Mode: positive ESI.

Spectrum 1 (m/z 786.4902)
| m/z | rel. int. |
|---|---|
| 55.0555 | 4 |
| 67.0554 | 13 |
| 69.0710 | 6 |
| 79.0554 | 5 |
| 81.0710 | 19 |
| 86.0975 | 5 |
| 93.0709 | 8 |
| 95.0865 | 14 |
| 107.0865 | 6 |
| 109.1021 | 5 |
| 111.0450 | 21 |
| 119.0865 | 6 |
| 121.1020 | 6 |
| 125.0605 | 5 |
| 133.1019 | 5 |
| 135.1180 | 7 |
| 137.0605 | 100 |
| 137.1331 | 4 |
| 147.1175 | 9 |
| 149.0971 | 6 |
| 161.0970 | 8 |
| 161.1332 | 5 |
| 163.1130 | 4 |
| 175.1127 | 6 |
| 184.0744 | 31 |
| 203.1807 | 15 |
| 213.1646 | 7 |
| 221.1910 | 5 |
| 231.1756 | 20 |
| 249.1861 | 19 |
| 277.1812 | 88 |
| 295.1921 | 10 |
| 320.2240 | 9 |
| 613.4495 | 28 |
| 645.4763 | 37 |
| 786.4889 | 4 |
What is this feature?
Losses from the precursor: C2H8NO4P to 645.4763. Low-mass fragments fit 149.0971 C10H13O+, 147.1175 C11H15+, 135.1180 C10H15+, 133.1019 C10H13+, 125.0605 C7H9O2+, 121.1020 C9H13+, 119.0865 C9H11+, 111.0450 C6H7O2+, 109.1021 C8H13+, 107.0865 C8H11+, 95.0865 C7H11+, 93.0709 C7H9+, 86.0975 C5H12N+, 81.0710 C6H9+, 79.0554 C6H7+, 69.0710 C5H9+.

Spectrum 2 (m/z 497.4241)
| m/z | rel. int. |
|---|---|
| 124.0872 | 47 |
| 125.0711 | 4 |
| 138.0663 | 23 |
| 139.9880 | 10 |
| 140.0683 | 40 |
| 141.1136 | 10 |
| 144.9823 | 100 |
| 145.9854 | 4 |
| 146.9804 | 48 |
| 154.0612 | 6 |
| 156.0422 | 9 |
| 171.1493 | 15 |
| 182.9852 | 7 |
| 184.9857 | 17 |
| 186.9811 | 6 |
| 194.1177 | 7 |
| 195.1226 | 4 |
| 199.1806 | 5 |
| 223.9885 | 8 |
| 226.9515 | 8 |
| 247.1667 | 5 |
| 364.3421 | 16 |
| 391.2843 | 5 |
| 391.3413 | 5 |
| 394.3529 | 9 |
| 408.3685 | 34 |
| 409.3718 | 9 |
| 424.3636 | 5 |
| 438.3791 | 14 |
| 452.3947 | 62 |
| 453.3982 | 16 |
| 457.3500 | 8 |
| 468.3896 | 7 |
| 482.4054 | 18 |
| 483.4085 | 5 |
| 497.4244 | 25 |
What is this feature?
Low-mass fragments fit 154.0612 C6H8N3O2+, 141.1136 C6H13N4+, 138.0663 C6H8N3O+, 124.0872 C6H10N3+.

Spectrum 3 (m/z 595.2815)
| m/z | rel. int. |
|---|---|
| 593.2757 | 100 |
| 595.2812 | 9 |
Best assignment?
Best ion formula, uncertain: C37H35N6O2+. Much of the strong signal is not assigned to this ion.

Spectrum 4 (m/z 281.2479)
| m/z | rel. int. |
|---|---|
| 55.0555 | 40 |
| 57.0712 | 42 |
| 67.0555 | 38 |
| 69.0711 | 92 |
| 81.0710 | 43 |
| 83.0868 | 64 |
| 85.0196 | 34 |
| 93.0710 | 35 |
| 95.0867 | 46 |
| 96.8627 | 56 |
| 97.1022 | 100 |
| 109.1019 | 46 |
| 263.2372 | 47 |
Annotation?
Likely formula C18H32O2 ([M+H]+, ion C18H33O2+). Estimated probability 0.82.
Assigned peaks: 55.0555 = C4H7+ | 67.0555 = C5H7+ | 69.0711 = C5H9+ | 81.0710 = C6H9+ | 83.0868 = C6H11+ (C12H22O2 lost) | 93.0710 = C7H9+ (C11H24O2 lost) | 95.0867 = C7H11+ (C11H22O2 lost) | 97.1022 = C7H13+ (C11H20O2 lost) | 109.1019 = C8H13+ (C10H20O2 lost) | 263.2372 = C18H31O+ (H2O lost)

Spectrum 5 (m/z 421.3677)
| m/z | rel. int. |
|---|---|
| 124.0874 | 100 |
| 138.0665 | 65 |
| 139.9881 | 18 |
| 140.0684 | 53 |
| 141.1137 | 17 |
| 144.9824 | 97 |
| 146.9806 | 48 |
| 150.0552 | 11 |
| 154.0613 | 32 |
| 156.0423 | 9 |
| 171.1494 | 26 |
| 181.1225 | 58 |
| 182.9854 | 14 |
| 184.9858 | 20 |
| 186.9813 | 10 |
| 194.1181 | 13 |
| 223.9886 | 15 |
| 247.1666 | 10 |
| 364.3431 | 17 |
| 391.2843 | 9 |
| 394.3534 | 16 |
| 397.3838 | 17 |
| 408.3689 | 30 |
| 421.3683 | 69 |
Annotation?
Low-mass fragments fit 154.0613 C6H8N3O2+, 141.1137 C6H13N4+, 138.0665 C6H8N3O+, 124.0874 C6H10N3+.

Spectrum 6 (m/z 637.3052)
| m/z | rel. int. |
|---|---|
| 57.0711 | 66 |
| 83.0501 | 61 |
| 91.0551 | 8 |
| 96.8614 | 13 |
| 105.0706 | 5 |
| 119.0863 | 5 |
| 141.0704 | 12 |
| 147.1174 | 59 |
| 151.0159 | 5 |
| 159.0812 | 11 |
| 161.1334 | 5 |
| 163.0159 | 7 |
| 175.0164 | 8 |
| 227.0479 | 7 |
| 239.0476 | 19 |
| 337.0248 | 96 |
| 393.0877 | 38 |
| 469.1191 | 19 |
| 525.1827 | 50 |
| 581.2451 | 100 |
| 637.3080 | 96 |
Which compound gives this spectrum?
Best ion formula, uncertain: C33H51O8P2+. Estimated probability 0.66.
Assigned peaks: 57.0711 = C4H9+ | 83.0501 = C5H7O+ | 91.0551 = C7H7+ | 105.0706 = C8H9+ | 119.0863 = C9H11+ | 141.0704 = C11H9+ | 147.1174 = C11H15+ | 151.0159 = C4H8O4P+ | 159.0812 = C11H11O+ | 161.1334 = C12H17+ | 163.0159 = C5H8O4P+ | 175.0164 = C6H8O4P+ | 227.0479 = C10H12O4P+ | 239.0476 = C11H12O4P+ | 337.0248 = C11H15O8P2+ | 393.0877 = C15H23O8P2+ | 469.1191 = C21H27O8P2+ (C12H24 lost) | 525.1827 = C25H35O8P2+ (C8H16 lost) | 581.2451 = C29H43O8P2+ (C4H8 lost) | 637.3080 = precursor

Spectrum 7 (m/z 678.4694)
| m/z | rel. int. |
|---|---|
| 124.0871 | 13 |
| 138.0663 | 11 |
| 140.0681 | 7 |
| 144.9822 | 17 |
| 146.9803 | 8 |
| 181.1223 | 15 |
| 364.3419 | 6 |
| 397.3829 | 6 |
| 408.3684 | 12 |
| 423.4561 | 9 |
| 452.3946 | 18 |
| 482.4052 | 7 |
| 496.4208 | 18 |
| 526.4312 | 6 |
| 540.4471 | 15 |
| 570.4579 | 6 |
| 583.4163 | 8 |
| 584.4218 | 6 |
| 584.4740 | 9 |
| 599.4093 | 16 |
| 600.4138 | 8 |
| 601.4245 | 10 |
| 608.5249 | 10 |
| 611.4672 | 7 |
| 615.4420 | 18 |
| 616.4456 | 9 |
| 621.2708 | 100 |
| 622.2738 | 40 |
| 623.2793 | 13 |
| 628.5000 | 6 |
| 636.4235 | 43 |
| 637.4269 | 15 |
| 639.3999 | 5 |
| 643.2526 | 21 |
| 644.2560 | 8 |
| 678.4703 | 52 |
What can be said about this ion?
Losses from the precursor: C3H6 to 636.4235. Low-mass fragments fit 138.0663 C6H8N3O+, 124.0871 C6H10N3+.

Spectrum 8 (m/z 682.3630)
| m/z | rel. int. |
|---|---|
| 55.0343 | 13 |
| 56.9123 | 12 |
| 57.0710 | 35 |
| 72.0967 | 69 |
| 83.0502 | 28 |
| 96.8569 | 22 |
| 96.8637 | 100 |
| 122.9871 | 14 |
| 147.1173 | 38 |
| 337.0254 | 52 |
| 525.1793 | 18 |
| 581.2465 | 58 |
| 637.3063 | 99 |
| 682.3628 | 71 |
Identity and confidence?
Losses from the precursor: C2H7N to 637.3063. Low-mass fragments fit 147.1173 C11H15+, 83.0502 C5H7O+.

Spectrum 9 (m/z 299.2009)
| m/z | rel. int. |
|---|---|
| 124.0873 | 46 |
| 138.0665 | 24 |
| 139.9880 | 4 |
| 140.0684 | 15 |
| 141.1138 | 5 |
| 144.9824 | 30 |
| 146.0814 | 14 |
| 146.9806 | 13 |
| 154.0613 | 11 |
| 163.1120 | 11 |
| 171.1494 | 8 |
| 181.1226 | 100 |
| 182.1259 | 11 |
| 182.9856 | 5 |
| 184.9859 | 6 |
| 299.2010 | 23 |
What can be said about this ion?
Best ion formula, uncertain: C20H27O2+.

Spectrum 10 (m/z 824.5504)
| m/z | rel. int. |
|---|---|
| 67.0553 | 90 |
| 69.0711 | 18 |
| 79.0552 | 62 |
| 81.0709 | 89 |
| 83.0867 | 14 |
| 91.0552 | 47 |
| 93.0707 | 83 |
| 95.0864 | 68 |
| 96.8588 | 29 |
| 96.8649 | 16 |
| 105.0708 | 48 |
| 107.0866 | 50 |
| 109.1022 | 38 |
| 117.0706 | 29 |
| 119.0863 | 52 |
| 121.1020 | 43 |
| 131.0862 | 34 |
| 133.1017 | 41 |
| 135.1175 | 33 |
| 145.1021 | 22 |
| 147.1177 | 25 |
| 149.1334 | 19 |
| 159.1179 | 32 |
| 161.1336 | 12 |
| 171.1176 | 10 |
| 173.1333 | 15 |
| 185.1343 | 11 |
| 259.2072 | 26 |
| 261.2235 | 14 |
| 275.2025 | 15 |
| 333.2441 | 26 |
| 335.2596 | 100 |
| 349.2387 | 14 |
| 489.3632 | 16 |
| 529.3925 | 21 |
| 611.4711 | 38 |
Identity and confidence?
Low-mass fragments fit 173.1333 C13H17+, 171.1176 C13H15+, 161.1336 C12H17+, 159.1179 C12H15+, 149.1334 C11H17+, 147.1177 C11H15+, 145.1021 C11H13+, 135.1175 C10H15+, 133.1017 C10H13+, 131.0862 C10H11+, 121.1020 C9H13+, 119.0863 C9H11+, 117.0706 C9H9+, 109.1022 C8H13+, 107.0866 C8H11+, 105.0708 C8H9+, 95.0864 C7H11+, 93.0707 C7H9+, 91.0552 C7H7+, 83.0867 C6H11+, 81.0709 C6H9+, 79.0552 C6H7+, 67.0553 C5H7+. Commonly read as 91.0552 (benzyl or tropylium), though other structures fit.

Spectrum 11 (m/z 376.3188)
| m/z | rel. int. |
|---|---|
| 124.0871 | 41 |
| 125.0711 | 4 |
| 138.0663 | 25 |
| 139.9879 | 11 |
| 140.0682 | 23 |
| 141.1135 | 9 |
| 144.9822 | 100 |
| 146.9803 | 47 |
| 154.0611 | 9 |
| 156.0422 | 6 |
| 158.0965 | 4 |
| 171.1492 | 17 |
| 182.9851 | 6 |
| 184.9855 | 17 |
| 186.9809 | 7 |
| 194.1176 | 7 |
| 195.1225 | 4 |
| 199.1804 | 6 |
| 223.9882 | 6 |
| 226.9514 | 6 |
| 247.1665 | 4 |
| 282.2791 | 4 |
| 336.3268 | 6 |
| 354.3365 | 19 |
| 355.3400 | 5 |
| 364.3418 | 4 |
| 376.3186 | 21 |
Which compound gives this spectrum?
Ion formula C22H43NNaO2+; adduct and structure open. This ion alone may not settle the call. Much of the strong signal is not assigned to this ion.

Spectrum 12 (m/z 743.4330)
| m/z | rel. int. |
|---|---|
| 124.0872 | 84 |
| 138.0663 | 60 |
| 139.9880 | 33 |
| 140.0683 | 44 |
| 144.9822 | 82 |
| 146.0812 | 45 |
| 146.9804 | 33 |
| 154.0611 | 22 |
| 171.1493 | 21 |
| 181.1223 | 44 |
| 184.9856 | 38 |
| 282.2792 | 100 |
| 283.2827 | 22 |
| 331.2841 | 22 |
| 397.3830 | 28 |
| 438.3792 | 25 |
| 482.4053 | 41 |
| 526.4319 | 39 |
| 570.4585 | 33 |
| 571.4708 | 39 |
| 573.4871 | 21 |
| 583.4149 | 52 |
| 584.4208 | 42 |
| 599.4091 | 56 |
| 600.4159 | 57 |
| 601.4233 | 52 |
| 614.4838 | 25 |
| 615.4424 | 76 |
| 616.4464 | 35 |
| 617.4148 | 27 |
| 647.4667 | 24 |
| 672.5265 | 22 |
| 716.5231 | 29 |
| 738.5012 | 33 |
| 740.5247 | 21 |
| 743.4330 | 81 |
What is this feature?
Low-mass fragments fit 154.0611 C6H8N3O2+, 146.0812 C6H12NO3+, 138.0663 C6H8N3O+, 124.0872 C6H10N3+.

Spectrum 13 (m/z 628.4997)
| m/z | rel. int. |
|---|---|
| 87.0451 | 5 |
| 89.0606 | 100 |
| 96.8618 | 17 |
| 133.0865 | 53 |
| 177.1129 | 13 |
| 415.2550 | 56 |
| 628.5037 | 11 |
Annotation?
[M+NH4]+ of C32H66O10; a weak lead is CCCCCCCCCCCCCCOCCOCCOCCOCCOCCOCCOCCOCCOCCO or something close to it. Class: Organooxygen compounds. Estimated probability 0.65.
Candidates for C32H66O10 [M+NH4]+, with the chance of each: 0.65 CCCCCCCCCCCCCCOCCOCCOCCOCCOCCOCCOCCOCCOCCO | 0.35 other
Assigned peaks: 87.0451 = C4H7O2+ | 89.0606 = C4H9O2+ | 133.0865 = C6H13O3+ | 177.1129 = C8H17O4+ | 415.2550 = C18H39O10+ | 628.5037 = precursor

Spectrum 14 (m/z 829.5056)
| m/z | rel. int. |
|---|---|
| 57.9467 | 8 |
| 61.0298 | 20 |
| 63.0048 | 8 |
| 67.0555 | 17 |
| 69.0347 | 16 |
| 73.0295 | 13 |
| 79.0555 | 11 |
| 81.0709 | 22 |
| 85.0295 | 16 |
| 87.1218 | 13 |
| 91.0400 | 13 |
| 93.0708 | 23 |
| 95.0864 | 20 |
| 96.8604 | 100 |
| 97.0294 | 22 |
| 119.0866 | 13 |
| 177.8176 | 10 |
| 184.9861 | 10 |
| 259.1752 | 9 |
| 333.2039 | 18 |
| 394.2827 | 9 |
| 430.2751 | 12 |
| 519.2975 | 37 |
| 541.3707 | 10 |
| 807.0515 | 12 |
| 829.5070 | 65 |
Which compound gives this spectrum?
Low-mass fragments fit 119.0866 C9H11+, 97.0294 C5H5O2+, 95.0864 C7H11+, 93.0708 C7H9+, 91.0400 C3H7O3+, 85.0295 C4H5O2+, 81.0709 C6H9+, 73.0295 C3H5O2+.

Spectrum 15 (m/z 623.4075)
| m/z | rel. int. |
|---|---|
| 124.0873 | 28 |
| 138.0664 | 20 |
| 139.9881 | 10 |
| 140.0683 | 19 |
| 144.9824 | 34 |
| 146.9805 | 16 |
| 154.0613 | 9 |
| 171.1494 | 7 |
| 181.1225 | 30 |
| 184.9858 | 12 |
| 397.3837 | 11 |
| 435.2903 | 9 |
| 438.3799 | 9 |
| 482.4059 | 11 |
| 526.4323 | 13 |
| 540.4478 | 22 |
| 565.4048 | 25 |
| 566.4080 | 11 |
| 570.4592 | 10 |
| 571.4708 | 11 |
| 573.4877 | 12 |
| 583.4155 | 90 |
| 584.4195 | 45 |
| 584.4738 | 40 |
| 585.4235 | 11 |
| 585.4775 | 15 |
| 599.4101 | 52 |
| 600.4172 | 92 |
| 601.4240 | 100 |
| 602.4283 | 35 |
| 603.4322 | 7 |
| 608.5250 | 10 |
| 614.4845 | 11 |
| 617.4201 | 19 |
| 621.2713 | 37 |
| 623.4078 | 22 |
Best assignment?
Low-mass fragments fit 154.0613 C6H8N3O2+, 138.0664 C6H8N3O+, 124.0873 C6H10N3+.
